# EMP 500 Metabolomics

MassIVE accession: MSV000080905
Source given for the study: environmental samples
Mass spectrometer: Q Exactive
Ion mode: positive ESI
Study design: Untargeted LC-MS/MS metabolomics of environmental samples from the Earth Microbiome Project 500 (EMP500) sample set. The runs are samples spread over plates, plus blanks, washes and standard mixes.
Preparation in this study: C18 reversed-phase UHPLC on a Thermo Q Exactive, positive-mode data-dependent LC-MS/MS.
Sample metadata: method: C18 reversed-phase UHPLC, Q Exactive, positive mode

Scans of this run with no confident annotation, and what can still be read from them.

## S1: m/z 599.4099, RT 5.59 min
173.132; I=100 [C13H17+]
255.210; I=40 [C19H27+]
301.216; I=35 [C20H29O2+]
253.195; I=30 [C19H25+]
133.101; I=28
299.200; I=27 [C20H27O2+]
109.101; I=22 [C8H13+]
174.136; I=21
159.117; I=20
131.085; I=17 [C10H11+]
211.148; I=17 [C16H19+]
95.085; I=15 [C7H11+]
147.117; I=15
123.117; I=15 [C9H15+]
187.112; I=12 [C13H15O+]
185.132; I=12 [C14H17+]
107.085; I=12 [C8H11+]
81.070; I=12 [C6H9+]
145.101; I=11
121.101; I=11
135.117; I=10
171.117; I=9 [C13H15+]
199.148; I=9 [C15H19+]
197.133; I=9 [C15H17+]
155.085; I=9 [C12H11+]
251.179; I=9 [C19H23+]
161.133; I=7 [C12H17+]
93.070; I=7 [C7H9+]
Annotation: Tentative composition C40H55O4+. A better scan would help confirm this. Estimated probability 0.74.

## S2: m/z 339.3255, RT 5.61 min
57.070; I=100 [C4H9+]
71.086; I=76 [C5H11+]
69.070; I=68 [C5H9+]
95.086; I=66 [C7H11+]
83.086; I=63 [C6H11+]
81.070; I=63 [C6H9+]
97.101; I=55 [C7H13+]
85.101; I=52 [C6H13+]
121.101; I=49
135.117; I=48
109.101; I=46 [C8H13+]
149.133; I=36 [C11H17+]
107.085; I=32 [C8H11+]
55.055; I=28 [C4H7+]
67.054; I=27 [C5H7+]
93.070; I=27 [C7H9+]
123.117; I=26 [C9H15+]
97.065; I=24 [C6H9O+]
163.148; I=23 [C12H19+]
139.112; I=23 [C9H15O+]
303.304; I=21 [C22H39+ (2 H2O lost)]
111.117; I=20 [C8H15+]
111.081; I=18 [C7H11O+]
125.096; I=18 [C8H13O+]
298.310; I=18
321.315; I=16 [C22H41O+ (H2O lost)]
191.180; I=16
153.127; I=16 [C10H17O+]
Annotation: Tentatively 8-hydroxydocosanoic acid, CCCCCCCCCCCCCCC(O)CCCCCCC(=O)O or a related isomer (C22H44O3, [M+H-H2O]+). Estimated probability 0.51.

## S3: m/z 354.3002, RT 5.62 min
354.300; I=100 [C21H40NO3+ (precursor)]
312.289; I=68 [C19H38NO2+ (C2H2O lost)]
60.045; I=33 [C2H6NO+]
280.263; I=18 [C18H34NO+ (C3H6O2 lost)]
83.086; I=14 [C6H11+]
95.086; I=12 [C7H11+]
69.070; I=12 [C5H9+]
81.070; I=12 [C6H9+]
142.159; I=12 [C9H20N+]
97.101; I=11 [C7H13+]
109.101; I=10 [C8H13+]
263.236; I=10 [C18H31O+ (C3H9NO2 lost)]
245.226; I=9 [C18H29+]
133.101; I=6
67.055; I=6 [C5H7+]
123.117; I=5 [C9H15+]
186.149; I=5 [C10H20NO2+]
154.123; I=5 [C9H16NO+]
313.292; I=5
322.273; I=5 [C20H36NO2+ (CH4O lost)]
121.101; I=5
55.055; I=5 [C4H7+]
57.070; I=5 [C4H9+]
147.117; I=5
111.117; I=5 [C8H15+]
119.086; I=4 [C9H11+]
161.133; I=4 [C12H17+]
135.117; I=4
Annotation: C21H40NO3+; most likely C21H39NO3 as [M+H]+. No structure assigned. Class: Fatty Acyls. Estimated probability 0.77.
Possible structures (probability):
methyl 10-acetamido-9-hydroxyoctadecanoate, CCCCCCCCC(NC(C)=O)C(O)CCCCCCCC(=O)OC as [M+H-H2O]+: 0.18
CCCCCCCCC1N=C(C)OC1CCCCCCCC(=O)OC as [M+H]+: 0.08
methyl 8-[(2S,3R)-1-acetyl-3-octylaziridin-2-yl]octanoate, CCCCCCCCC1C(CCCCCCCC(=O)OC)N1C(C)=O as [M+H]+: 0.07
CCCCCCCCC1OC(C)=NC1CCCCCCCC(=O)OC as [M+H]+: 0.06
other: 0.61

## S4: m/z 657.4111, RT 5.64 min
657.412; I=100 [C40H58NaO6+ (precursor)]
173.132; I=61 [C13H17+]
321.181; I=61 [C20H26NaO2+]
339.194; I=56 [C20H28NaO3+]
95.086; I=52 [C7H11+]
81.070; I=51 [C6H9+]
133.101; I=49
109.101; I=49 [C8H13+]
147.117; I=40
135.117; I=37
301.215; I=35
93.070; I=35 [C7H9+]
121.101; I=35
123.117; I=34 [C9H15+]
187.112; I=33 [C13H15O+]
255.211; I=33 [C19H27+]
159.117; I=31
107.085; I=31 [C8H11+]
307.226; I=27 [C19H31O3+]
253.194; I=27 [C19H25+]
315.195; I=23
119.086; I=23 [C9H11+]
105.070; I=23 [C8H9+]
191.179; I=22 [C14H23+]
145.101; I=22
271.205; I=20
131.086; I=20 [C10H11+]
161.132; I=20 [C12H17+]
Annotation: Tentative composition C40H58NaO6+. Estimated probability 0.69.
Possible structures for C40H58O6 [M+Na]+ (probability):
C=C1CCC2C(C)(C)CCCC2(C)C1CC=C(C=O)CC(=O)OC1OC(=O)C(=CCC2C(=C)CCC3C(C)(C)CCCC23C)C1O: 0.08
C=C1CCC2C(C)(C)CCCC2(C)C1CC=C(CC=O)C(=O)OC1COC(=O)C1=CCC1C(=C)CCC2C(C)(CO)CCCC12C (in silico): 0.03
other: 0.89

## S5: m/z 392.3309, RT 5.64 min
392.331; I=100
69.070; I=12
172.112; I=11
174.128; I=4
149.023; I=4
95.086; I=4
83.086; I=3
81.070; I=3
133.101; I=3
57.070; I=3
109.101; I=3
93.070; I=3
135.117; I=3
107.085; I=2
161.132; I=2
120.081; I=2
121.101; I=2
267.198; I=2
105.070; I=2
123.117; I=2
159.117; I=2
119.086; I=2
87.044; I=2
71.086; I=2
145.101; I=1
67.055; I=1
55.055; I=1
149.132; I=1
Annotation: Formula candidates: C28H42N+ 0.84. Assuming C28H42N+: main product ions: 174.128 C12H16N+, 172.112 C12H14N+, 161.132 C12H17+, 149.132 C11H17+, 123.117 C9H15+, 120.081 C8H10N+, 119.086 C9H11+, 109.101 C8H13+, 107.085 C8H11+, 105.070 C8H9+, 95.086 C7H11+, 93.070 C7H9+, 83.086 C6H11+, 81.070 C6H9+, 71.086 C5H11+, 69.070 C5H9+, 67.055 C5H7+, 57.070 C4H9+, 55.055 C4H7+.

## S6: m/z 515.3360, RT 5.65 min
453.336; I=100 [C28H46NaO3+ (CH2O3 lost)]
147.117; I=24
121.101; I=20
193.122; I=20 [C12H17O2+]
95.085; I=20 [C7H11+]
109.101; I=19 [C8H13+]
133.101; I=19
173.132; I=18 [C13H17+]
107.085; I=17 [C8H11+]
81.070; I=16 [C6H9+]
425.342; I=16
411.325; I=15
135.117; I=14
161.133; I=13 [C12H17+]
159.117; I=13
123.117; I=13 [C9H15+]
119.085; I=11 [C9H11+]
105.070; I=11 [C8H9+]
145.101; I=10
93.070; I=10 [C7H9+]
149.133; I=9 [C11H17+]
454.339; I=9
69.070; I=8 [C5H9+]
255.210; I=8 [C19H27+]
163.148; I=8 [C12H19+]
97.101; I=8 [C7H13+]
157.101; I=8 [C12H13+]
299.201; I=7 [C20H27O2+]
Annotation: Tentative composition C29H48NaO6+. This ion alone may not settle the call. Estimated probability 0.61.

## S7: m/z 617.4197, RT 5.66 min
173.133; I=100 [C13H17+]
201.164; I=76 [C15H21+]
253.195; I=67 [C19H25+]
271.205; I=63 [C19H27O+]
289.216; I=38 [C19H29O2+]
299.200; I=34 [C20H27O2+]
317.211; I=25 [C20H29O3+]
211.148; I=24 [C16H19+]
255.211; I=21 [C19H27+]
133.101; I=19
159.117; I=19
243.211; I=18 [C18H27+]
109.101; I=17 [C8H13+]
199.148; I=16 [C15H19+]
123.117; I=15 [C9H15+]
131.086; I=14 [C10H11+]
147.080; I=14 [C10H11O+]
147.117; I=14
95.085; I=13 [C7H11+]
197.132; I=13 [C15H17+]
107.086; I=13 [C8H11+]
145.101; I=12
185.133; I=12 [C14H17+]
301.215; I=12 [C20H29O2+]
155.085; I=12 [C12H11+]
121.101; I=11
149.096; I=11 [C10H13O+]
135.117; I=11
Annotation: Tentative composition C40H57O5+. Estimated probability 0.50.

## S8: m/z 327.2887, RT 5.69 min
81.070; I=100 [C6H9+]
95.086; I=92 [C7H11+]
57.070; I=86 [C4H9+]
97.101; I=85 [C7H13+]
83.086; I=78 [C6H11+]
69.070; I=76 [C5H9+]
71.086; I=75 [C5H11+]
141.127; I=59 [C9H17O+]
109.101; I=58 [C8H13+]
123.117; I=46 [C9H15+]
67.055; I=43 [C5H7+]
111.117; I=40 [C8H15+]
285.297; I=36
299.258; I=34 [C18H35O3+ (C2H4 lost)]
107.085; I=31 [C8H11+]
121.101; I=27
133.101; I=25
55.055; I=24 [C4H7+]
161.133; I=24 [C12H17+]
245.226; I=24 [C18H29+ (C2H10O3 lost)]
147.117; I=21
263.237; I=21 [C18H31O+ (C2H8O2 lost)]
135.117; I=18
313.273; I=18 [C19H37O3+ (CH2 lost)]
277.252; I=18 [C19H33O+ (CH6O2 lost)]
119.085; I=17 [C9H11+]
175.148; I=17 [C13H19+]
137.132; I=15 [C10H17+]
Annotation: C20H39O3+; most likely C20H38O3 as [M+H]+. No structure assigned. Estimated probability 0.75.
Possible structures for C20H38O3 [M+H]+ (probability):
ethyl 8-(3-octyloxiran-2-yl)octanoate, CCCCCCCCC1OC1CCCCCCCC(=O)OCC: 0.15
other: 0.85

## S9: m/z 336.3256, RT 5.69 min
74.097; I=100 [C4H12N+]
95.085; I=78 [C7H11+]
109.101; I=68 [C8H13+]
81.070; I=54 [C6H9+]
336.325; I=53 [C22H42NO+ (precursor)]
107.085; I=50 [C8H11+]
57.070; I=50 [C4H9+]
121.101; I=49
135.117; I=46
69.070; I=44 [C5H9+]
133.101; I=44
147.117; I=43
83.086; I=41 [C6H11+]
271.206; I=41
301.215; I=35
173.133; I=34 [C13H17+]
123.117; I=34 [C9H15+]
319.227; I=33
272.209; I=33
291.232; I=31
159.117; I=30
119.086; I=30 [C9H11+]
93.070; I=28 [C7H9+]
149.132; I=28 [C11H17+]
273.220; I=27
317.210; I=27
161.132; I=27 [C12H17+]
145.101; I=26
Annotation: Tentative composition C22H42NO+. This ion alone may not settle the call. Estimated probability 0.75.

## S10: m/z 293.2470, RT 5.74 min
81.070; I=100 [C6H9+]
95.086; I=96 [C7H11+]
67.055; I=70 [C5H7+]
109.101; I=69 [C8H13+]
123.117; I=42 [C9H15+]
293.248; I=22 [C19H33O2+ (precursor)]
121.101; I=16
137.133; I=15 [C10H17+]
93.070; I=13 [C7H9+]
69.070; I=12 [C5H9+]
243.211; I=11 [C18H27+ (CH6O2 lost)]
261.221; I=11 [C18H29O+ (CH4O lost)]
135.117; I=11
107.086; I=11 [C8H11+]
149.133; I=10 [C11H17+]
173.133; I=9
83.086; I=9 [C6H11+]
133.101; I=8
147.117; I=8
159.117; I=8
55.055; I=7 [C4H7+]
119.085; I=7 [C9H11+]
131.086; I=7 [C10H11+]
161.133; I=7 [C12H17+]
79.054; I=7 [C6H7+]
145.101; I=7
187.148; I=6
163.148; I=6 [C12H19+]
Annotation: Tentatively the lipid FA 18:3 methyl ester (C19H32O2, [M+H]+). Estimated probability 0.59.

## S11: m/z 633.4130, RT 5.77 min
173.133; I=100 [C13H17+]
253.195; I=76 [C19H25+]
271.206; I=64 [C19H27O+]
315.196; I=54 [C20H27O3+]
299.200; I=50 [C20H27O2+]
187.112; I=49 [C13H15O+]
317.211; I=48 [C20H29O3+]
255.211; I=42 [C19H27+]
133.101; I=40
95.086; I=39 [C7H11+]
109.101; I=37 [C8H13+]
159.117; I=35
81.070; I=34 [C6H9+]
211.148; I=33 [C16H19+]
316.198; I=30
107.086; I=29 [C8H11+]
147.117; I=29
121.101; I=29
269.189; I=27 [C19H25O+]
272.209; I=23
135.117; I=23
185.133; I=22 [C14H17+]
254.199; I=22
161.133; I=21 [C12H17+]
123.117; I=21 [C9H15+]
199.148; I=20 [C15H19+]
131.086; I=20 [C10H11+]
119.086; I=19 [C9H11+]
Annotation: Tentative composition C40H57O6+. Estimated probability 0.81.

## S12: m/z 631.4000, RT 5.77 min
187.112; I=100 [C13H15O+]
315.196; I=93 [C20H27O3+]
173.132; I=82 [C13H17+]
271.206; I=78 [C19H27O+]
253.195; I=56 [C19H25+]
255.211; I=36 [C19H27+]
299.200; I=32 [C20H27O2+]
269.190; I=27 [C19H25O+]
317.211; I=26 [C20H29O3+]
95.086; I=23 [C7H11+]
109.101; I=23 [C8H13+]
159.117; I=21
81.070; I=19 [C6H9+]
107.086; I=19 [C8H11+]
147.117; I=18
197.133; I=18 [C15H17+]
199.148; I=15 [C15H19+]
133.101; I=15
211.148; I=14 [C16H19+]
121.101; I=14
188.115; I=13
316.199; I=13
119.086; I=13 [C9H11+]
161.132; I=12 [C12H17+]
93.070; I=12 [C7H9+]
145.101; I=12
185.132; I=12 [C14H17+]
331.190; I=12 [C20H27O4+]
Annotation: Tentative composition C40H55O6+. This ion alone may not settle the call. Estimated probability 0.89.

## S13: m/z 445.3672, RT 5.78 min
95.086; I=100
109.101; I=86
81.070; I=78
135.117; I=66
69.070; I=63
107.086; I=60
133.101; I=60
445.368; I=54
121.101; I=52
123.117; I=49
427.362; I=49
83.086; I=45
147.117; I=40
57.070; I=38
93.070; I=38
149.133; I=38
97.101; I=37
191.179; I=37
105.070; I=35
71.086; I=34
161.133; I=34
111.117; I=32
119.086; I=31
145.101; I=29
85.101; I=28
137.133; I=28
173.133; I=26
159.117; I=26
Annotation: Formula candidates: C29H49O3+ 0.87. Assuming C29H49O3+: fragment formulas: 191.179 C14H23+, 173.133 C13H17+, 161.133 C12H17+, 149.133 C11H17+, 137.133 C10H17+, 123.117 C9H15+, 119.086 C9H11+, 111.117 C8H15+, 109.101 C8H13+, 107.086 C8H11+, 105.070 C8H9+, 97.101 C7H13+, 95.086 C7H11+, 93.070 C7H9+, 85.101 C6H13+, 83.086 C6H11+, 81.070 C6H9+, 71.086 C5H11+, 69.070 C5H9+, 57.070 C4H9+.

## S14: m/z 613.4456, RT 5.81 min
187.112; I=100 [C13H15O+]
315.195; I=72 [C20H27O3+]
269.190; I=15 [C19H25O+]
95.086; I=8 [C7H11+]
253.196; I=7 [C19H25+]
316.199; I=7
81.070; I=7 [C6H9+]
188.115; I=6
109.101; I=6 [C8H13+]
133.101; I=5
227.144; I=5 [C16H19O+]
173.133; I=5 [C13H17+]
107.086; I=5 [C8H11+]
299.200; I=4 [C20H27O2+]
199.111; I=4 [C14H15O+]
313.179; I=4 [C20H25O3+]
Annotation: C38H61O6+; most likely C38H60O6 as [M+H]+. No structure assigned. Estimated probability 0.86.

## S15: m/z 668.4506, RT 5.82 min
427.357; I=100 [C29H47O2+]
95.086; I=48 [C7H11+]
133.101; I=39
81.070; I=38 [C6H9+]
109.101; I=38 [C8H13+]
173.133; I=37 [C13H17+]
287.200; I=33 [C19H27O2+]
107.086; I=33 [C8H11+]
253.195; I=33 [C19H25+]
271.206; I=32 [C19H27O+]
299.200; I=31 [C20H27O2+]
255.211; I=30 [C19H27+]
121.101; I=30
147.117; I=30
191.107; I=29 [C12H15O2+]
301.215; I=29 [C20H29O2+]
135.117; I=27
159.117; I=27
145.101; I=26
123.117; I=24 [C9H15+]
445.368; I=24 [C29H49O3+]
317.211; I=22 [C20H29O3+]
69.070; I=22 [C5H9+]
131.086; I=21 [C10H11+]
119.086; I=21 [C9H11+]
97.101; I=21 [C7H13+]
269.191; I=21 [C19H25O+]
288.178; I=21
Annotation: Tentative composition C40H62NO7+. Estimated probability 0.55.
